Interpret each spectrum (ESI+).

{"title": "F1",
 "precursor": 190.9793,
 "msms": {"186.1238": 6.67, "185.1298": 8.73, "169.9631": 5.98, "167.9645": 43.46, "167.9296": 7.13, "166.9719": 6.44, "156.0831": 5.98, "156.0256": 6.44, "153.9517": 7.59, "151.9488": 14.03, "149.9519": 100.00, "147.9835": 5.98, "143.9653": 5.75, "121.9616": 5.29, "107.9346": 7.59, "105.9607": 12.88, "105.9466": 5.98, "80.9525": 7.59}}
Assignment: Likely inorganic or metal-containing ion. It comes off at 624 s.

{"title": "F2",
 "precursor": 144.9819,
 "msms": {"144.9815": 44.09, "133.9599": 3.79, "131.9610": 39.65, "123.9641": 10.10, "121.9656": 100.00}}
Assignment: Likely inorganic or metal-containing ion. It comes off at 593 s.

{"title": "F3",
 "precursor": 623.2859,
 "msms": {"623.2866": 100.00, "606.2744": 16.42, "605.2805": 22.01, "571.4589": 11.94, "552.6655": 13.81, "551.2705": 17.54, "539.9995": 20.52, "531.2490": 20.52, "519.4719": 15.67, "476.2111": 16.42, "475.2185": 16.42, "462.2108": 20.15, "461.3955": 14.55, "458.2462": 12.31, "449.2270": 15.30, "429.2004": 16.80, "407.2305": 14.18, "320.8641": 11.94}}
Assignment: Ion formula probably C36H39N4O6+. A better scan would help confirm this. It comes off at 608 s.
Annotated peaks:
- 623.2866 = C36H39N4O6+ (precursor)
- 531.2490 = C31H35N2O6+
- 476.2111 = C34H26N3+
- 429.2004 = C23H29N2O6+

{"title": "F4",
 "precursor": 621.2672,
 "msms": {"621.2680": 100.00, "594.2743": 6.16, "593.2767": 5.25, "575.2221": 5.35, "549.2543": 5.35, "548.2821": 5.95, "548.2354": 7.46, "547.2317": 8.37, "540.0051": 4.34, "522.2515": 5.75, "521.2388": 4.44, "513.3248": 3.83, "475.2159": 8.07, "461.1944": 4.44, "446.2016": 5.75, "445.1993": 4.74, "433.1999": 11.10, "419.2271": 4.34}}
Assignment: Neutral losses: C2H6O to 575.2221. It comes off at 561 s.

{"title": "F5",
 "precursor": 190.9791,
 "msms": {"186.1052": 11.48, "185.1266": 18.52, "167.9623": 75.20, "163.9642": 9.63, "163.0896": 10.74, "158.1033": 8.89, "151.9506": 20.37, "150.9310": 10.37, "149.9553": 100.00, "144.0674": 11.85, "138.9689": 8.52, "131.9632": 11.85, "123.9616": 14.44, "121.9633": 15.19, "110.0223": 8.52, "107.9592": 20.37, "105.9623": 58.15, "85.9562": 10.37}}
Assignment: Likely inorganic or metal-containing ion. It comes off at 576 s.

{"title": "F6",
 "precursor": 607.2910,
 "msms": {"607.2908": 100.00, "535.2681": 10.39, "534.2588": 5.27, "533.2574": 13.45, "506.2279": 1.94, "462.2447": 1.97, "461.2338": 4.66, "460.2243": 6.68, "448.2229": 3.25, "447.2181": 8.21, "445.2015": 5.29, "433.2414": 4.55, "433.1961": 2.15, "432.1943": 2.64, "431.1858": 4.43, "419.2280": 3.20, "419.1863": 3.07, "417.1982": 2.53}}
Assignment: C36H39N4O5+; most likely C36H38N4O5 as [M+H]+. No structure assigned. Likely class: Tetrapyrroles and derivatives. It comes off at 621 s.
Annotated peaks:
- 607.2908 = C36H39N4O5+ (precursor)
- 535.2681 = C33H35N4O3+
- 533.2574 = C33H33N4O3+
- 506.2279 = C33H32NO4+
- 462.2447 = C32H32NO2+
- 461.2338 = C30H29N4O+
- 432.1943 = C30H26NO2+
- 419.2280 = C21H31N4O5+
- 417.1982 = C29H25N2O+

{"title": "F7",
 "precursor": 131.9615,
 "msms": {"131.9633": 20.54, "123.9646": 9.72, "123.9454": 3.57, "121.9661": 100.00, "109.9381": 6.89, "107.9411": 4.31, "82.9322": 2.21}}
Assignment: Likely inorganic or metal-containing ion. A better scan would help confirm this. It comes off at 547 s.

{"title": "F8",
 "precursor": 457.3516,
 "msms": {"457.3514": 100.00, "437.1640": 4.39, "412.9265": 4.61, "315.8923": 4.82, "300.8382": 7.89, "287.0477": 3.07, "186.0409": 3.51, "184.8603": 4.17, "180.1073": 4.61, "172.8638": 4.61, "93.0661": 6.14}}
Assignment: Ion formula probably C24H50NaO6+. Another ion of the same compound would help confirm this. It comes off at 581 s.

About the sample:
Organism: Citrus sinensis
MS platform: maXis 4G
Strain: Valencia orange
Extract: ethanol
Material: leaf
Data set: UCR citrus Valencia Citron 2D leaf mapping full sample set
